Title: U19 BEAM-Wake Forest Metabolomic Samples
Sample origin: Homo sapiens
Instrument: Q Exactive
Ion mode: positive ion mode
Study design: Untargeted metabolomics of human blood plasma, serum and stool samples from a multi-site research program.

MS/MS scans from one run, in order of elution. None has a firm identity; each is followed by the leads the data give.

{"id": "F1", "rtSec": 79, "parentMz": 346.2344, "chargeState": "1+", "Mz": [86.0965, 199.1811, 227.1754, 72.0811, 70.0655, 200.1844, 87.0998, 84.0809], "ab": [100, 45, 15, 10, 6, 6, 4, 4], "assignment": ["C5H12N+", "C11H23N2O+", "C12H23N2O2+", "C4H10N+", "C4H8N+", "", "", "C5H10N+"]}
Call: [M+H]+ of C16H31N3O5; a weak lead is Leu-Leu-Thr, CC(C)CC(N)C(=O)NC(CC(C)C)C(=O)NC(C(=O)O)C(C)O or something close to it. Likely class: Polypeptides. Estimated probability 0.50.

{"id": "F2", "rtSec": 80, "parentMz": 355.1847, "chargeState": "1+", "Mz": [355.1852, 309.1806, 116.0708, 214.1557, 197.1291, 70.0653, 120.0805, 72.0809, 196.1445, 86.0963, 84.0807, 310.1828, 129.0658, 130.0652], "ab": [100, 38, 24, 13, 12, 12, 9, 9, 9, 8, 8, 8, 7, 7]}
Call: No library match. No confident formula. Neutral losses: CH2O2 to 309.1806. Low-mass fragments fit 130.0652 C9H8N+, 129.0658 C5H9N2O2+, 120.0805 C8H10N+, 116.0708 C5H10NO2+, 86.0963 C5H12N+, 84.0807 C5H10N+, 72.0809 C4H10N+, 70.0653 C4H8N+. Commonly read as 130.0652 (indole methylene), 120.0805 (phenylalanine immonium), 86.0963 (leucine or isoleucine immonium), though other structures fit.

{"id": "F3", "rtSec": 81, "parentMz": 360.2134, "chargeState": "1+", "Mz": [86.0965, 199.1810, 200.1286, 227.1755, 307.1653, 247.1288, 87.0999, 325.1757, 129.1026, 218.1387, 200.1847], "ab": [100, 36, 16, 14, 9, 8, 6, 5, 5, 4, 4], "assignment": ["C5H12N+", "C11H23N2O+", "C10H18NO3+", "C12H23N2O2+", "C16H23N2O4+ (2 H2O + NH3 lost)", "C10H19N2O5+", "", "C16H25N2O5+ (H2O + NH3 lost)", "C6H13N2O+", "C10H20NO4+", ""]}
Call: [M+H]+ of C16H29N3O6; a weak lead is Leu-Leu-Asp, CC(C)CC(N)C(=O)NC(CC(C)C)C(=O)NC(CC(=O)O)C(=O)O or something close to it. Estimated probability 0.51.
Chance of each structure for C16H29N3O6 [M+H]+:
- Leu-Leu-Asp, CC(C)CC(N)C(=O)NC(CC(C)C)C(=O)NC(CC(=O)O)C(=O)O 30%
- Leu-Ile-Asp, CCC(C)C(NC(=O)C(N)CC(C)C)C(=O)NC(CC(=O)O)C(=O)O 7%
- Ile-Leu-Asp, CCC(C)C(N)C(=O)NC(CC(C)C)C(=O)NC(CC(=O)O)C(=O)O 5%
- Ile-Ile-Asp, CCC(C)C(N)C(=O)NC(C(=O)NC(CC(=O)O)C(=O)O)C(C)CC 5%
- not listed 53%

{"id": "F4", "rtSec": 81, "parentMz": 155.0704, "chargeState": "1+", "Mz": [113.9639, 67.0546, 81.0700, 95.0492, 97.0649, 111.0442, 109.0650, 72.9374, 95.0856, 99.0441, 155.0705, 137.0601, 93.0699, 127.0756], "ab": [100, 94, 93, 85, 77, 77, 52, 44, 37, 35, 31, 28, 27, 23], "assignment": ["", "C5H7+ (C3H4O3 lost)", "C6H9+ (C2H2O3 lost)", "C6H7O+ (C2H4O2 lost)", "C6H9O+ (C2H2O2 lost)", "C6H7O2+ (C2H4O lost)", "C7H9O+ (CH2O2 lost)", "", "", "C5H7O2+ (C3H4O lost)", "precursor", "C8H9O2+ (H2O lost)", "C7H9+ (CH2O3 lost)", "C7H11O2+ (CO lost)"]}
Call: The ion is C8H11O3+. Estimated probability 1.00.

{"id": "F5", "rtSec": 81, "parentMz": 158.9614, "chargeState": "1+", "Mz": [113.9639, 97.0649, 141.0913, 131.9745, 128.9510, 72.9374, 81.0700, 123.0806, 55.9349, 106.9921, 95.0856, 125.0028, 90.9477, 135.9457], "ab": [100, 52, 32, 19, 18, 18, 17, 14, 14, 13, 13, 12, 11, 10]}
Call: Reads as inorganic or metal-containing ion. Estimated probability 0.80.

{"id": "F6", "rtSec": 81, "parentMz": 380.1818, "chargeState": "1+", "Mz": [120.0810, 72.0810, 219.1492, 247.1440, 86.0965, 121.0845, 281.1136, 74.0603, 110.0713, 173.1289, 220.1528, 84.0445, 70.0654, 223.1553], "ab": [100, 55, 53, 18, 13, 9, 6, 6, 6, 5, 5, 5, 5, 5], "assignment": ["C8H10N+", "C4H10N+", "C13H19N2O+", "C14H19N2O2+", "C5H12N+", "", "C13H17N2O5+ (C5H9NO lost)", "C3H8NO+", "C5H8N3+", "C8H17N2O2+", "", "C4H6NO+", "C4H8N+", ""]}
Call: [M+H]+ of C18H25N3O6; a weak lead is Val-Phe-Asp, CC(C)C(N)C(=O)NC(Cc1ccccc1)C(=O)NC(CC(=O)O)C(=O)O or something close to it. Estimated probability 0.62.
Chance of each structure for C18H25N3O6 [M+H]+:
- Val-Phe-Asp, CC(C)C(N)C(=O)NC(Cc1ccccc1)C(=O)NC(CC(=O)O)C(=O)O 62%
- not listed 38%

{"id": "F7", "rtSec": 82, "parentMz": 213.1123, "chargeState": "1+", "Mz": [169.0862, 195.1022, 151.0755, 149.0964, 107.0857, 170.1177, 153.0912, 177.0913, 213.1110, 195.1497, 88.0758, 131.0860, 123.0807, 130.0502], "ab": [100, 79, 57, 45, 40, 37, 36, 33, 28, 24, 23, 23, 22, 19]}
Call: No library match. No confident formula. Neutral losses: H2O to 195.1022, 2 H2O to 177.0913, C2H4O2 to 153.0912, CH2O2 + H2O to 149.0964. Low-mass fragments fit 149.0964 C10H13O+, 123.0807 C8H11O+, 107.0857 C8H11+, 88.0758 C4H10NO+.

{"id": "F8", "rtSec": 82, "parentMz": 144.1386, "chargeState": "1+", "Mz": [144.1386, 99.0441, 126.1280, 109.1014, 71.0494, 84.9598, 70.0654, 67.0546, 69.0702, 127.0392, 100.1121, 57.0340, 85.0285, 122.0194], "ab": [100, 60, 49, 36, 28, 21, 21, 20, 16, 15, 14, 14, 13, 8], "assignment": ["precursor", "", "C8H16N+ (H2O lost)", "C8H13+ (H2O + NH3 lost)", "C4H7O+ (C4H11N lost)", "", "C4H8N+ (C4H10O lost)", "C5H7+ (C3H11NO lost)", "C5H9+ (C3H9NO lost)", "", "C6H14N+ (C2H4O lost)", "C3H5O+ (C5H13N lost)", "", ""]}
Call: C8H18NO+; most likely C8H17NO as [M+H]+. No structure assigned. Estimated probability 0.80.

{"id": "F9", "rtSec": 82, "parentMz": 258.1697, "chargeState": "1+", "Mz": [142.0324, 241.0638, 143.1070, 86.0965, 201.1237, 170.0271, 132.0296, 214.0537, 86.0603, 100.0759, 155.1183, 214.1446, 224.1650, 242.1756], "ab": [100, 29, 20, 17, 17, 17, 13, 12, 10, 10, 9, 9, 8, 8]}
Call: Best ion formula, uncertain: C13H24NO4+. A better scan would help confirm this. Much of the strong signal is not assigned to this ion.

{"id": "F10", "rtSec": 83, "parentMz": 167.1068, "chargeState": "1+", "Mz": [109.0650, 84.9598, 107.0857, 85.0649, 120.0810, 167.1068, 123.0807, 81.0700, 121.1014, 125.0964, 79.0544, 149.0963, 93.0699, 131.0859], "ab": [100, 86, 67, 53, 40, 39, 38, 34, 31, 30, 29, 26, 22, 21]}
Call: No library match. No confident formula. Neutral losses: H2O to 149.0963, C2H2O to 125.0964, CH2O2 to 121.1014, C2H4O2 to 107.0857. Low-mass fragments fit 149.0963 C10H13O+, 125.0964 C8H13O+, 123.0807 C8H11O+, 121.1014 C9H13+, 120.0810 C8H10N+, 109.0650 C7H9O+, 107.0857 C8H11+, 93.0699 C7H9+, 85.0649 C5H9O+, 81.0700 C6H9+, 79.0544 C6H7+. Commonly read as 120.0810 (phenylalanine immonium), though other structures fit.

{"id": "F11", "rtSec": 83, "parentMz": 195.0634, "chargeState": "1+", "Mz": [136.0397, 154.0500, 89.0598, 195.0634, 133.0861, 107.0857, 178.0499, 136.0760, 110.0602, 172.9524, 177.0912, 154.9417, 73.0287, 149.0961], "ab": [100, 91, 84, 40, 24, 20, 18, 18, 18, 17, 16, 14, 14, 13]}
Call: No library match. No confident formula. Low-mass fragments fit 154.0500 C7H8NO3+, 89.0598 C4H9O2+, 73.0287 C3H5O2+. Commonly read as 89.0598 (polyethylene glycol unit), though other structures fit.

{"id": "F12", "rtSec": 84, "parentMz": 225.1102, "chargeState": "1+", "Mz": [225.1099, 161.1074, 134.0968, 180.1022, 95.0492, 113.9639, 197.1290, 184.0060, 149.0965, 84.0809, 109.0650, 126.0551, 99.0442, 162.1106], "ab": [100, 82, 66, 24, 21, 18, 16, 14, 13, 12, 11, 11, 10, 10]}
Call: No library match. No confident formula. Low-mass fragments fit 161.1074 C10H13N2+, 134.0968 C9H12N+, 99.0442 C5H7O2+, 95.0492 C6H7O+, 84.0809 C5H10N+.

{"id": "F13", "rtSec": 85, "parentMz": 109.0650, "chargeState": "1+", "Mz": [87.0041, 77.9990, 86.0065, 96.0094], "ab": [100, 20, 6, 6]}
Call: The ion is C7H9O+. May be an in-source fragment. Much of the strong signal is not assigned to this ion.

{"id": "F14", "rtSec": 86, "parentMz": 391.2078, "chargeState": "1+", "Mz": [307.1653, 230.1388, 355.1866, 149.0235, 116.0708, 164.1072, 86.0965, 229.1547, 308.1688, 212.1285, 373.1973, 309.1815, 356.1896, 231.1425], "ab": [100, 88, 77, 73, 43, 22, 21, 20, 20, 17, 16, 15, 14, 11], "assignment": ["C16H23N2O4+ (CH8O4 lost)", "C11H20NO4+", "C17H27N2O6+ (2 H2O lost)", "C8H5O3+", "C5H10NO2+", "C10H14NO+", "C5H12N+", "C11H21N2O3+", "", "C11H18NO3+", "C17H29N2O7+ (H2O lost)", "C16H25N2O4+ (CH6O4 lost)", "", ""]}
Call: C17H31N2O8+; most likely C17H30N2O8 as [M+H]+. No structure assigned. Likely class: Carboxylic acids and derivatives. A better scan would help confirm this. Estimated probability 0.90.
Chance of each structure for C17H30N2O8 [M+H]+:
- CC(C)CC(NCC(=O)C(O)C(O)C(O)CO)C(=O)N1CCCC1C(=O)O (in silico) 12%
- not listed 88%

{"id": "F15", "rtSec": 86, "parentMz": 159.1017, "chargeState": "1+", "Mz": [113.9639, 141.0914, 97.0649, 81.0701, 123.0807, 95.0856, 131.9746, 128.9510, 72.9374, 55.9349, 90.9477, 135.9458, 141.9589, 85.0285], "ab": [100, 58, 58, 29, 28, 23, 22, 21, 17, 13, 11, 10, 8, 7], "assignment": ["", "C8H13O2+ (H2O lost)", "C6H9O+ (C2H6O2 lost)", "C6H9+ (C2H6O3 lost)", "C8H11O+ (2 H2O lost)", "C7H11+ (CH2O2 + H2O lost)", "", "", "", "", "", "", "", "C4H5O2+ (C4H10O lost)"]}
Call: C8H15O3+; most likely C8H14O3 as [M+H]+. No structure assigned. Estimated probability 0.98.
Chance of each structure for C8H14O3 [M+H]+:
- 3-(oxan-2-yl)propanoic acid, O=C(O)CCC1CCCCO1 10%
- not listed 90%

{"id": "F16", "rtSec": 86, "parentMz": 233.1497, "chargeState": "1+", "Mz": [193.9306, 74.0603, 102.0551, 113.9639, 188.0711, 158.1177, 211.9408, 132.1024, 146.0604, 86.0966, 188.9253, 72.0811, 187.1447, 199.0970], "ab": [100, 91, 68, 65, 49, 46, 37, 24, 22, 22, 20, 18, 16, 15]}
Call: C10H21N2O4+; most likely C10H20N2O4 as [M+H]+. No structure assigned. Much of the strong signal is not assigned to this ion.

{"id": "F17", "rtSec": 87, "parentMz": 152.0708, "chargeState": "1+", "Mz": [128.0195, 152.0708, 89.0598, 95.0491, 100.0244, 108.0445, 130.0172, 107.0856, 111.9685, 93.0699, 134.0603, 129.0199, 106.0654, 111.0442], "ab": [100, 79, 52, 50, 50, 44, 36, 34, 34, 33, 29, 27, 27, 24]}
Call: The ion is C8H10NO2+. May be an in-source fragment.

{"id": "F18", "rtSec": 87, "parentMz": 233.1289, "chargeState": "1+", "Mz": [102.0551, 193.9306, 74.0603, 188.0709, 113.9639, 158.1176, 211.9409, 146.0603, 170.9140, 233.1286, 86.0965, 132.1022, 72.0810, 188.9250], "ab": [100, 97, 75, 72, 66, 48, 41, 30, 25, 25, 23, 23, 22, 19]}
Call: Likely 2-(dimethylamino)-3-(1H-indol-3-yl)propanoic acid, CN(C)C(Cc1c[nH]c2ccccc12)C(=O)O (C13H16N2O2, [M+H]+).

{"id": "F19", "rtSec": 88, "parentMz": 374.2299, "chargeState": "1+", "Mz": [86.0965, 199.1811, 129.1026, 227.1754, 84.0810, 261.1447, 148.0607, 72.0811, 116.0709, 200.1848, 87.0998, 70.0654], "ab": [100, 39, 19, 17, 14, 12, 9, 6, 6, 5, 4, 4], "assignment": ["C5H12N+", "C11H23N2O+", "C6H13N2O+", "C12H23N2O2+", "C5H10N+", "C11H21N2O5+", "C5H10NO4+", "C4H10N+", "C5H10NO2+", "", "", "C4H8N+"]}
Call: [M+H]+ of C17H31N3O6; a weak lead is Ile-Ile-Glu, CCC(C)C(N)C(=O)NC(C(=O)NC(CCC(=O)O)C(=O)O)C(C)CC or something close to it. Estimated probability 0.51.
Chance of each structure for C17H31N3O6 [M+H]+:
- Ile-Ile-Glu, CCC(C)C(N)C(=O)NC(C(=O)NC(CCC(=O)O)C(=O)O)C(C)CC 16%
- Leu-Leu-Glu, CC(C)CC(N)C(=O)NC(CC(C)C)C(=O)NC(CCC(=O)O)C(=O)O 10%
- Ile-Leu-Glu, CCC(C)C(N)C(=O)NC(CC(C)C)C(=O)NC(CCC(=O)O)C(=O)O 7%
- Leu-Ile-Glu, CCC(C)C(NC(=O)C(N)CC(C)C)C(=O)NC(CCC(=O)O)C(=O)O 5%
- not listed 62%

{"id": "F20", "rtSec": 91, "parentMz": 200.0923, "chargeState": "1+", "Mz": [99.0441, 183.1021, 165.0912, 138.0918, 155.1068, 137.0965, 127.0757, 123.0807, 95.0856, 131.9746, 141.0915, 128.9511, 125.0600, 93.0700], "ab": [100, 59, 32, 29, 26, 21, 20, 20, 14, 13, 13, 12, 10, 9], "assignment": ["C5H7O2+", "", "", "C8H12NO+ (CH2O3 lost)", "", "", "C7H11O2+ (C2H3NO2 lost)", "C8H11O+ (CH3NO3 lost)", "C7H11+", "", "C8H13O2+ (CHNO2 lost)", "", "C7H9O2+ (C2H5NO2 lost)", "C7H9+"]}
Call: Best ion formula, uncertain: C9H14NO4+. This spectrum alone may not be enough to confirm it. Estimated probability 0.54.

{"id": "F21", "rtSec": 91, "parentMz": 326.0380, "chargeState": "1+", "Mz": [326.0378, 308.0269, 233.0368, 247.1191, 261.0316, 260.0239, 89.0599, 232.0293, 279.1704, 246.0446, 70.0655, 86.0965, 279.0244, 133.0862], "ab": [100, 94, 53, 48, 46, 34, 24, 24, 24, 19, 18, 17, 16, 16], "assignment": ["precursor", "C11H10N5O2S2+ (H2O lost)", "C9H7N5OS+•", "", "C10H7N5O2S+•", "C10H6N5O2S+ (CH6OS lost)", "", "C9H6N5OS+ (C2H6O2S lost)", "", "C10H8N5OS+ (CH4O2S lost)", "C4H8N+", "", "C10H9N5OS2+•", ""]}
Call: Tentatively Urothion, CSc1c(C(O)CO)sc2nc3nc(N)[nH]c(=O)c3nc12 (C11H11N5O3S2, [M+H]+). Estimated probability 0.70.
Chance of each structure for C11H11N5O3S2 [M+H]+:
- Urothion, CSc1c(C(O)CO)sc2nc3nc(N)[nH]c(=O)c3nc12 70%
- not listed 30%

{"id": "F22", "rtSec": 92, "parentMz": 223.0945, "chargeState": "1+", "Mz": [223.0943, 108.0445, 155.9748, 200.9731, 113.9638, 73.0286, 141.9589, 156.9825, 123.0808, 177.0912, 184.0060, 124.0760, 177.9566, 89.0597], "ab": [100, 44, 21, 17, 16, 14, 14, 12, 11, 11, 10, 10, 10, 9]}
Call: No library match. No confident formula. Low-mass fragments fit 123.0808 C8H11O+, 89.0597 C4H9O2+, 73.0286 C3H5O2+. Commonly read as 89.0597 (polyethylene glycol unit), though other structures fit.

{"id": "F23", "rtSec": 92, "parentMz": 358.1974, "chargeState": "1+", "Mz": [116.0708, 86.0965, 215.1392, 70.0655, 72.0811, 197.1293, 199.1812, 143.1182, 102.0552, 84.0445, 129.0662, 243.1343, 171.1128, 84.0808], "ab": [100, 77, 38, 28, 24, 18, 16, 16, 10, 10, 10, 10, 9, 9], "assignment": ["C5H10NO2+", "C5H12N+", "C10H19N2O3+", "C4H8N+", "C4H10N+", "C10H17N2O2+", "C11H23N2O+", "C7H15N2O+", "C4H8NO2+", "C4H6NO+", "C5H9N2O2+", "C11H19N2O4+", "C8H15N2O2+", "C5H10N+"]}
Call: [M+H]+ of C16H27N3O6; a weak lead is Glu-Ile-Pro, CCC(C)C(NC(=O)C(N)CCC(=O)O)C(=O)N1CCCC1C(=O)O or something close to it. Likely class: Carboxylic acids and derivatives. Estimated probability 0.51.
Chance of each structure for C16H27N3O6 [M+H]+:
- Glu-Ile-Pro, CCC(C)C(NC(=O)C(N)CCC(=O)O)C(=O)N1CCCC1C(=O)O 24%
- Glu-Leu-Pro, CC(C)CC(NC(=O)C(N)CCC(=O)O)C(=O)N1CCCC1C(=O)O 11%
- not listed 65%

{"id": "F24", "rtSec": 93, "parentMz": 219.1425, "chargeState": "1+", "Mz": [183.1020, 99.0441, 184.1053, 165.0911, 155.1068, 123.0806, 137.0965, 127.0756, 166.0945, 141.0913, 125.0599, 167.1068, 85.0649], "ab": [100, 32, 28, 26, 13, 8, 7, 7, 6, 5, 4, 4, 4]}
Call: C10H20NO4+; most likely C10H16O4 as [M+NH4]+. No structure assigned. What was isolated is the M+1 isotope of that ion. Estimated probability 0.92.

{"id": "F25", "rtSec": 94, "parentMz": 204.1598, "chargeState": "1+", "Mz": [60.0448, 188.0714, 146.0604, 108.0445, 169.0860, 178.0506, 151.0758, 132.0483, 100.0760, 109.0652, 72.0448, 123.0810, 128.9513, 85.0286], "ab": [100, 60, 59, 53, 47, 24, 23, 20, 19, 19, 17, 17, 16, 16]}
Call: Best ion formula, uncertain: C10H22NO3+. A better scan would help confirm this.

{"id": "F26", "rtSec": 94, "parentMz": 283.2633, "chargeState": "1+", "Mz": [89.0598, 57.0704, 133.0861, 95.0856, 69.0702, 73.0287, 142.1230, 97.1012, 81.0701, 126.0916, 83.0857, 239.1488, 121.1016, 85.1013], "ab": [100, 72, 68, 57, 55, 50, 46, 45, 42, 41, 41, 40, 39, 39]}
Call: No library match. No confident formula. Low-mass fragments fit 97.1012 C7H13+, 95.0856 C7H11+, 89.0598 C4H9O2+, 85.1013 C6H13+, 83.0857 C6H11+, 81.0701 C6H9+, 73.0287 C3H5O2+, 69.0702 C5H9+, 57.0704 C4H9+. Commonly read as 89.0598 (polyethylene glycol unit), though other structures fit.

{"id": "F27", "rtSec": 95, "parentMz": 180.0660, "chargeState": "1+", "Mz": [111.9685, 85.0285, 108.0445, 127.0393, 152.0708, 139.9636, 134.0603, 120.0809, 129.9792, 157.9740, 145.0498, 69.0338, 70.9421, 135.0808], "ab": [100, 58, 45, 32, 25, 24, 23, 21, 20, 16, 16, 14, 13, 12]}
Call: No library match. No confident formula. Neutral losses: CO to 152.0708, CH2O2 to 134.0603. Low-mass fragments fit 152.0708 C8H10NO2+, 127.0393 C6H7O3+, 120.0809 C8H10N+, 108.0445 C6H6NO+, 85.0285 C4H5O2+, 69.0338 C4H5O+. Commonly read as 120.0809 (phenylalanine immonium), though other structures fit.

{"id": "F28", "rtSec": 95, "parentMz": 325.1758, "chargeState": "1+", "Mz": [325.1761, 279.1705, 308.0270, 247.1189, 261.0320, 260.0241, 70.0656, 233.0369, 120.0812, 166.0868, 86.0967, 225.1239, 179.1187, 250.1080], "ab": [100, 32, 27, 26, 18, 15, 15, 13, 13, 12, 11, 10, 10, 9], "assignment": ["precursor", "C15H23N2O3+ (CH2O2 lost)", "", "", "", "", "C4H8N+", "", "C8H10N+", "C9H12NO2+", "C5H12N+", "C11H17N2O3+", "C10H15N2O+", "C13H16NO4+ (C3H9NO lost)"]}
Call: Best ion formula, uncertain: C16H25N2O5+. Estimated probability 0.63.

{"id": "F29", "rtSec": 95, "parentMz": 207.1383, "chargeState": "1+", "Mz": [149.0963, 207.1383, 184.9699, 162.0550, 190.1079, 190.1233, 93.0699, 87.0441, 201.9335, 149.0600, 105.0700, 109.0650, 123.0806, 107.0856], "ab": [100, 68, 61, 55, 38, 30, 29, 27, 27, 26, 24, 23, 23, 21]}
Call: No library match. No confident formula. Low-mass fragments fit 149.0963 C10H13O+, 123.0806 C8H11O+, 109.0650 C7H9O+, 107.0856 C8H11+, 105.0700 C8H9+, 93.0699 C7H9+, 87.0441 C4H7O2+.
